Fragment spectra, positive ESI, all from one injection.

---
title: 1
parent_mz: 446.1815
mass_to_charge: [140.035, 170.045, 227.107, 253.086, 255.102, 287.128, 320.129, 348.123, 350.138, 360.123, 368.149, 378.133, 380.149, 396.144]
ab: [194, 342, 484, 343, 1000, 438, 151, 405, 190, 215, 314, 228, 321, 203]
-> Reads as calcium adduct ion (CaC17H32N3O8+). Estimated probability 0.58. Eluted at 256 s.

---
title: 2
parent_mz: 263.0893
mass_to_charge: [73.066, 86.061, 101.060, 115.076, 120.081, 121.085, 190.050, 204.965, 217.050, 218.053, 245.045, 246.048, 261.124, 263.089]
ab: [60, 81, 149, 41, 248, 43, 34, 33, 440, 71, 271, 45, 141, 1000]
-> Fragments with one fitting formula: 120.081 C8H10N+, 115.076 C6H11O2+, 101.060 C5H9O2+, 86.061 C4H8NO+, 73.066 C4H9O+. Eluted at 256 s.

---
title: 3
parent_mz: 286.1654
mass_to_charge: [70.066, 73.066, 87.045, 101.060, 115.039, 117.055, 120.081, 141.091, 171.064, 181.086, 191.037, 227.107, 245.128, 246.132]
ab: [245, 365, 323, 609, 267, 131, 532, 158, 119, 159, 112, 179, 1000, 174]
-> Fragments with one fitting formula: 120.081 C8H10N+, 117.055 C5H9O3+, 115.039 C5H7O3+, 101.060 C5H9O2+, 87.045 C4H7O2+, 73.066 C4H9O+, 70.066 C4H8N+. Eluted at 257 s.

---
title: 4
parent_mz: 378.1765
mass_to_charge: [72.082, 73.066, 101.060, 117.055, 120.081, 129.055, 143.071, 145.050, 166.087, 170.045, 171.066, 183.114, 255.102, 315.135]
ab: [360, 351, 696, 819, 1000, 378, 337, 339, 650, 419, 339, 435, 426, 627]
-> Fragments with one fitting formula: 143.071 C7H11O3+, 129.055 C6H9O3+, 120.081 C8H10N+, 117.055 C5H9O3+, 101.060 C5H9O2+. Eluted at 257 s.

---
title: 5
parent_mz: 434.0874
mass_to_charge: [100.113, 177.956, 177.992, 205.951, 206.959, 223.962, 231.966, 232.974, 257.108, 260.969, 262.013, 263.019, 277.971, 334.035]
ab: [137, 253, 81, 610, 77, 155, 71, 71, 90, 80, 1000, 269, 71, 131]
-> Ranked ion formulas (unconfirmed): C15H20N3O10S+ (score 0.14, explains 96%). Fragments with one fitting formula: 100.113 C6H14N+. Eluted at 258 s.

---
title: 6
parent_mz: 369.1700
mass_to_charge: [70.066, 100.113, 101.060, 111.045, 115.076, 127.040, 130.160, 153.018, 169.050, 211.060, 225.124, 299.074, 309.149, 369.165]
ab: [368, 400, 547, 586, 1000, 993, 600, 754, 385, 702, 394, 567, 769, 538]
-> Fragments with one fitting formula: 130.160 C8H20N+, 127.040 C6H7O3+, 115.076 C6H11O2+, 111.045 C6H7O2+, 101.060 C5H9O2+, 100.113 C6H14N+. Eluted at 258 s.

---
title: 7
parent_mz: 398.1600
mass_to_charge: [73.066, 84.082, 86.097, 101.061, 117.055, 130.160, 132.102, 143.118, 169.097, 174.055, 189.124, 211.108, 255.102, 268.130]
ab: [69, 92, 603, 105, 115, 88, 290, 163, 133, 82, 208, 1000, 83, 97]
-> Fragments with one fitting formula: 132.102 C6H14NO2+, 130.160 C8H20N+, 117.055 C5H9O3+, 101.061 C5H9O2+, 86.097 C5H12N+, 84.082 C5H10N+, 73.066 C4H9O+. Eluted at 258 s.

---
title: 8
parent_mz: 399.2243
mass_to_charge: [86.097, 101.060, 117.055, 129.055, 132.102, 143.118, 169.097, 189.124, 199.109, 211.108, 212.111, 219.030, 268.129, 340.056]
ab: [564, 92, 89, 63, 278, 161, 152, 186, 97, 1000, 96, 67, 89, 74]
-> Best ion formula, uncertain: C18H31N4O6+. This spectrum alone may not be enough to confirm it. Estimated probability 0.65. Eluted at 259 s.
Assigned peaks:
- m/z 268.129 C12H18N3O4+
- m/z 219.030 C11H7O5+
- m/z 211.108 C10H15N2O3+
- m/z 199.109 C9H15N2O3+
- m/z 189.124 C8H17N2O3+
- m/z 169.097 C8H13N2O2+
- m/z 143.118 C7H15N2O+
- m/z 132.102 C6H14NO2+
- m/z 129.055 C6H9O3+
- m/z 117.055 C5H9O3+
- m/z 101.060 C5H9O2+
- m/z 86.097 C5H12N+

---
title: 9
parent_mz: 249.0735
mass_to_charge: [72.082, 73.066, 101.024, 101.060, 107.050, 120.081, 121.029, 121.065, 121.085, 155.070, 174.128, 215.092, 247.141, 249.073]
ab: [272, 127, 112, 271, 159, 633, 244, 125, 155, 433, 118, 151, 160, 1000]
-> Fragments with one fitting formula: 121.065 C8H9O+, 107.050 C7H7O+, 101.060 C5H9O2+, 101.024 C4H5O3+, 73.066 C4H9O+. Eluted at 259 s.

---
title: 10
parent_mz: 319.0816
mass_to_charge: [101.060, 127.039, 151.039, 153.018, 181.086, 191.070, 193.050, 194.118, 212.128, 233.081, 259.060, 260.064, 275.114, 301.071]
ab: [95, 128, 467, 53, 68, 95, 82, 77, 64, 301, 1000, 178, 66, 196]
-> [M+H]+ of C16H14O7; best candidate, uncertain: SEK-4b, Cc1cc(O)cc2c1C(=O)CC(O)(Cc1cc(O)cc(=O)o1)O2. Estimated probability 0.64. Eluted at 260 s.
Assigned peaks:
- m/z 301.071 C16H13O6+ (loss of H2O)
- m/z 259.060 C14H11O5+ (loss of C2H4O2)
- m/z 233.081 C13H13O4+ (loss of C3H2O3)
- m/z 193.050 C10H9O4+
- m/z 191.070 C11H11O3+
- m/z 153.018 C7H5O4+
- m/z 151.039 C8H7O3+
- m/z 127.039 C6H7O3+
- m/z 101.060 C5H9O2+
Possible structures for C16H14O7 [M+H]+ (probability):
- SEK-4b, Cc1cc(O)cc2c1C(=O)CC(O)(Cc1cc(O)cc(=O)o1)O2 64%
- none of these 36%

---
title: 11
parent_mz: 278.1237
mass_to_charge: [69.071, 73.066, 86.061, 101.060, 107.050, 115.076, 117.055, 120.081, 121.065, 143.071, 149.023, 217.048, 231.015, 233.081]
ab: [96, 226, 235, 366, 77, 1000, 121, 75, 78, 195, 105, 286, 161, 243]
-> Best ion formula, uncertain: C12H24NO2S2+. This spectrum alone may not be enough to confirm it. Estimated probability 0.65. Eluted at 260 s.
Assigned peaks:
- m/z 121.065 C8H9O+
- m/z 120.081 C8H10N+
- m/z 115.076 C6H11O2+
- m/z 107.050 C7H7O+
- m/z 101.060 C5H9O2+
- m/z 86.061 C4H8NO+
- m/z 73.066 C4H9O+
- m/z 69.071 C5H9+
Possible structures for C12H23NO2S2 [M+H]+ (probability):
- CCCCN(CCCC)C(=S)SCCC(=O)O (in silico) 11%
- none of these 89%

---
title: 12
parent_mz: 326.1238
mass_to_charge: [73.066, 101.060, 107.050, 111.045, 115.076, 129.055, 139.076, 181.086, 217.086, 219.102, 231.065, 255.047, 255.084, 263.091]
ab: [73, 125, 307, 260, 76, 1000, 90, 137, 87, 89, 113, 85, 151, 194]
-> Best ion formula, uncertain: C15H20NO7+. Estimated probability 0.84. Eluted at 261 s.
Assigned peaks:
- m/z 231.065 C13H11O4+ (loss of C2H9NO3)
- m/z 219.102 C13H15O3+
- m/z 217.086 C13H13O3+
- m/z 181.086 C10H13O3+
- m/z 139.076 C8H11O2+
- m/z 129.055 C6H9O3+
- m/z 115.076 C6H11O2+
- m/z 111.045 C6H7O2+
- m/z 107.050 C7H7O+
- m/z 101.060 C5H9O2+
- m/z 73.066 C4H9O+

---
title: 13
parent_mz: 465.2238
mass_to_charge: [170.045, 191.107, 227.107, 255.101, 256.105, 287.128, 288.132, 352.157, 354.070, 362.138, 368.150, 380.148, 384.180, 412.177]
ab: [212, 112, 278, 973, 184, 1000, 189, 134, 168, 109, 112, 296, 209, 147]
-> Best ion formula, uncertain: C23H33N2O8+. Estimated probability 0.61. Eluted at 261 s.
Assigned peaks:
- m/z 412.177 C23H26NO6+ (loss of 2 H2O + NH3)
- m/z 384.180 C19H28O8+•
- m/z 380.148 C19H24O8+•
- m/z 368.150 C21H22NO5+ (loss of C2H11NO3)
- m/z 362.138 C19H22O7+•
- m/z 352.157 C21H22NO4+
- m/z 287.128 C17H19O4+
- m/z 255.101 C16H15O3+
- m/z 227.107 C15H15O2+
- m/z 191.107 C12H15O2+
- m/z 170.045 C7H8NO4+

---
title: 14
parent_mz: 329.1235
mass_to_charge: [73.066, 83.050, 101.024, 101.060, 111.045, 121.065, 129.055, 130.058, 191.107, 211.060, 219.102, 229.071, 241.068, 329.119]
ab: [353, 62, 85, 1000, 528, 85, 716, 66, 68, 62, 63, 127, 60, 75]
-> Best ion formula, uncertain: C15H21O8+. Estimated probability 0.53. Eluted at 261 s.
Assigned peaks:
- m/z 229.071 C10H13O6+
- m/z 219.102 C13H15O3+
- m/z 211.060 C10H11O5+
- m/z 191.107 C12H15O2+
- m/z 129.055 C6H9O3+
- m/z 121.065 C8H9O+
- m/z 111.045 C6H7O2+
- m/z 101.060 C5H9O2+
- m/z 101.024 C4H5O3+
- m/z 83.050 C5H7O+
- m/z 73.066 C4H9O+

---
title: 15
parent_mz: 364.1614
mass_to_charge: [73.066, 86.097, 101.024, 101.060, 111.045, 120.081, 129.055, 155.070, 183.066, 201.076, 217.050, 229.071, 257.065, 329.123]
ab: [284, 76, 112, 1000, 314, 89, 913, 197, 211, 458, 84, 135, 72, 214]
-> Fragments with one fitting formula: 129.055 C6H9O3+, 120.081 C8H10N+, 111.045 C6H7O2+, 101.060 C5H9O2+, 101.024 C4H5O3+, 86.097 C5H12N+, 73.066 C4H9O+. Eluted at 261 s.

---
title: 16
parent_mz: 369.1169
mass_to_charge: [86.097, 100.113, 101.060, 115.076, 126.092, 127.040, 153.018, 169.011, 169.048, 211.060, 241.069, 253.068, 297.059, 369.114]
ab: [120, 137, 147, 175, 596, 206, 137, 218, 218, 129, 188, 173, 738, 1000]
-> Fragments with one fitting formula: 127.040 C6H7O3+, 126.092 C7H12NO+, 115.076 C6H11O2+, 101.060 C5H9O2+, 100.113 C6H14N+, 86.097 C5H12N+. Eluted at 262 s.

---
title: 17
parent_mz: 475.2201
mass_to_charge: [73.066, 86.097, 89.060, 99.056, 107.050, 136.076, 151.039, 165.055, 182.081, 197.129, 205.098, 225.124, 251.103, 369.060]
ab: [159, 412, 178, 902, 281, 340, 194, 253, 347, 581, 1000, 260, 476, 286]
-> Best ion formula, uncertain: C23H31N4O7+. Estimated probability 0.71. Eluted at 262 s.
Assigned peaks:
- m/z 251.103 C12H15N2O4+
- m/z 225.124 C11H17N2O3+
- m/z 205.098 C11H13N2O2+
- m/z 197.129 C10H17N2O2+
- m/z 182.081 C9H12NO3+
- m/z 165.055 C9H9O3+
- m/z 151.039 C8H7O3+
- m/z 136.076 C8H10NO+
- m/z 107.050 C7H7O+
- m/z 99.056 C4H7N2O+
- m/z 89.060 C4H9O2+
- m/z 86.097 C5H12N+
- m/z 73.066 C4H9O+

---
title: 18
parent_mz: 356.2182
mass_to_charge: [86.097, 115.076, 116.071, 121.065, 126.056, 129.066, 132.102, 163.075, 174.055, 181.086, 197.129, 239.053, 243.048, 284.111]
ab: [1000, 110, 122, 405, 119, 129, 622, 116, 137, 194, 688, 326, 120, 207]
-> Ranked ion formulas (unconfirmed): C17H30N3O5+ (score 0.18, explains 74%). Fragments with one fitting formula: 132.102 C6H14NO2+, 129.066 C5H9N2O2+, 126.056 C6H8NO2+, 121.065 C8H9O+, 116.071 C5H10NO2+, 115.076 C6H11O2+, 86.097 C5H12N+. Eluted at 262 s.

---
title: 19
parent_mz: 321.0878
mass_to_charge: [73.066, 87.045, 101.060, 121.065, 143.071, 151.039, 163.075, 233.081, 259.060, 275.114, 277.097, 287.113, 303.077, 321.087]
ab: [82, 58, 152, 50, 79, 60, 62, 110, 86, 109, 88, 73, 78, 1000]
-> Fragments with one fitting formula: 143.071 C7H11O3+, 121.065 C8H9O+, 101.060 C5H9O2+, 87.045 C4H7O2+, 73.066 C4H9O+. Eluted at 263 s.

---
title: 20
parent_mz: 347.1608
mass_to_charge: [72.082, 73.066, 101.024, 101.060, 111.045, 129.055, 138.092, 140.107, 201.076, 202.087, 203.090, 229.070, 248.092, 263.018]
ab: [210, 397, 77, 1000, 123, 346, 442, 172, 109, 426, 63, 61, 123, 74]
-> Ranked ion formulas (unconfirmed): C18H23N2O5+ (score 0.22, explains 81%). Fragments with one fitting formula: 140.107 C8H14NO+, 138.092 C8H12NO+, 129.055 C6H9O3+, 111.045 C6H7O2+, 101.060 C5H9O2+, 101.024 C4H5O3+, 73.066 C4H9O+, 72.082 C4H10N+. Eluted at 263 s.

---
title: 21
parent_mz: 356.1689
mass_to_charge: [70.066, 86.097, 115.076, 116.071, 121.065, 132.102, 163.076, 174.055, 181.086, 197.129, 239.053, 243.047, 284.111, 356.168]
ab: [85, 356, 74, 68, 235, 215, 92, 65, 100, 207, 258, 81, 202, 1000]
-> Fragments with one fitting formula: 132.102 C6H14NO2+, 121.065 C8H9O+, 116.071 C5H10NO2+, 115.076 C6H11O2+, 86.097 C5H12N+. Eluted at 264 s.

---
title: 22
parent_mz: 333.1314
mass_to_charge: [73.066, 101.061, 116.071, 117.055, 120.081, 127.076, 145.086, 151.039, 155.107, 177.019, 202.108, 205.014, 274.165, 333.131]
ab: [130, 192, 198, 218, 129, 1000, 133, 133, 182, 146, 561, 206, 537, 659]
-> Fragments with one fitting formula: 127.076 C7H11O2+, 120.081 C8H10N+, 117.055 C5H9O3+, 116.071 C5H10NO2+, 101.061 C5H9O2+, 73.066 C4H9O+. Eluted at 264 s.

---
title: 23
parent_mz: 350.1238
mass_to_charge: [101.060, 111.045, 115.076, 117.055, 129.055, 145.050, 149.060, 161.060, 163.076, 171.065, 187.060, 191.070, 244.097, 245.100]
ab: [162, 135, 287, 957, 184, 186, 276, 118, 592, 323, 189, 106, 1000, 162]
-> Best ion formula, uncertain: C17H20NO7+. Estimated probability 0.65. Eluted at 264 s.
Assigned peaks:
- m/z 244.097 C14H14NO3+
- m/z 191.070 C11H11O3+
- m/z 187.060 C8H11O5+
- m/z 171.065 C8H11O4+
- m/z 163.076 C10H11O2+
- m/z 161.060 C10H9O2+
- m/z 149.060 C9H9O2+
- m/z 145.050 C6H9O4+
- m/z 129.055 C6H9O3+
- m/z 117.055 C5H9O3+
- m/z 115.076 C6H11O2+
- m/z 111.045 C6H7O2+
- m/z 101.060 C5H9O2+

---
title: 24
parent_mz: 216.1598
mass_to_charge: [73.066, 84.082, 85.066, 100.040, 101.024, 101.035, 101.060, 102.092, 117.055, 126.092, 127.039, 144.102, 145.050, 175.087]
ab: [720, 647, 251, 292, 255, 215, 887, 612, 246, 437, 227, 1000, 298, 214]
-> C11H22NO3+; most likely C11H21NO3 as [M+H]+. No structure assigned. Estimated probability 0.75. Eluted at 265 s.
Assigned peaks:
- m/z 144.102 C7H14NO2+ (loss of C4H8O)
- m/z 126.092 C7H12NO+ (loss of C4H10O2)
- m/z 117.055 C5H9O3+ (loss of C6H13N)
- m/z 102.092 C5H12NO+
- m/z 101.060 C5H9O2+
- m/z 101.024 C4H5O3+
- m/z 100.040 C4H6NO2+
- m/z 85.066 C5H9O+
- m/z 84.082 C5H10N+
- m/z 73.066 C4H9O+

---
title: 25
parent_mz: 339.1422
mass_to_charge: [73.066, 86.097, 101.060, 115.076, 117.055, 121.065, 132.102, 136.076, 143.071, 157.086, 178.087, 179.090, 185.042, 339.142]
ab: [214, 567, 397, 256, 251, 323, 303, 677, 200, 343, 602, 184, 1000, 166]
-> Fragments with one fitting formula: 143.071 C7H11O3+, 136.076 C8H10NO+, 132.102 C6H14NO2+, 121.065 C8H9O+, 117.055 C5H9O3+, 115.076 C6H11O2+, 101.060 C5H9O2+, 86.097 C5H12N+, 73.066 C4H9O+. Eluted at 265 s.

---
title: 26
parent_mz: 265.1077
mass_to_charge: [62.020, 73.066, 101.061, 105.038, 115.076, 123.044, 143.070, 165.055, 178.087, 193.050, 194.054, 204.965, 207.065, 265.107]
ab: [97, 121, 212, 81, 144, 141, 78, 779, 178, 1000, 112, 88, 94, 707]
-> Best ion formula, uncertain: C14H17O5+. Estimated probability 0.65. Eluted at 266 s.
Assigned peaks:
- m/z 265.107 precursor
- m/z 207.065 C11H11O4+ (loss of C3H6O)
- m/z 193.050 C10H9O4+ (loss of C4H8O)
- m/z 165.055 C9H9O3+
- m/z 143.070 C7H11O3+
- m/z 123.044 C7H7O2+
- m/z 115.076 C6H11O2+
- m/z 101.061 C5H9O2+
- m/z 73.066 C4H9O+

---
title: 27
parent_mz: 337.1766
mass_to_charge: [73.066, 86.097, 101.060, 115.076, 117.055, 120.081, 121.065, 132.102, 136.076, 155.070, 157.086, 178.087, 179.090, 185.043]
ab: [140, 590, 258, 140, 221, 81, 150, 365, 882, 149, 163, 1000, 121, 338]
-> Ranked ion formulas (unconfirmed): C17H25N2O5+ (score 0.09, explains 84%). Fragments with one fitting formula: 136.076 C8H10NO+, 132.102 C6H14NO2+, 121.065 C8H9O+, 120.081 C8H10N+, 117.055 C5H9O3+, 115.076 C6H11O2+, 101.060 C5H9O2+, 86.097 C5H12N+, 73.066 C4H9O+. Eluted at 266 s.

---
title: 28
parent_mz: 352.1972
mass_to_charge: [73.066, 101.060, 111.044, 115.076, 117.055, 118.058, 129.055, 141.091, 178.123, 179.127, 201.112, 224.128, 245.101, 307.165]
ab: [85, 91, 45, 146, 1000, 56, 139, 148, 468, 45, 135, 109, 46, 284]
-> Ranked ion formulas (unconfirmed): C15H30NO8+ (score 0.47, explains 73%). Fragments with one fitting formula: 129.055 C6H9O3+, 117.055 C5H9O3+, 115.076 C6H11O2+, 101.060 C5H9O2+, 73.066 C4H9O+. Eluted at 267 s.

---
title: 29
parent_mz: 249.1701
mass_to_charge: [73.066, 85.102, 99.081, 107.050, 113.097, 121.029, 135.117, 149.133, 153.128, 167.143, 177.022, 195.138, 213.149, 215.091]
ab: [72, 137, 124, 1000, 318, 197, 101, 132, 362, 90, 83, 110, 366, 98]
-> Ranked ion formulas (unconfirmed): C12H25O5+ (score 0.76, explains 82%). If right, neutral C12H24O5, [M+H]+. Assuming C12H25O5+: fragment formulas: 213.149 C12H21O3+, 195.138 C12H19O2+, 167.143 C11H19O+, 153.128 C10H17O+, 149.133 C11H17+, 135.117 C10H15+, 113.097 C7H13O+, 107.050 C7H7O+, 99.081 C6H11O+, 85.102 C6H13+, 73.066 C4H9O+. Precursor loses 2 H2O to 213.149, 3 H2O to 195.138. Eluted at 267 s.

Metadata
Sample origin: Fusarium fujikuroi
MS platform: Q Exactive
Sample: medium: low-nitrogen ICI medium (6 mM NH4NO3); material: culture extract; treatment: conditioned medium of R. solanacearum ΔrmyA mutant (no ralsolamycin)
Project: Fusarium
Keywords: Co-Culture 10% ICI 100% ICI
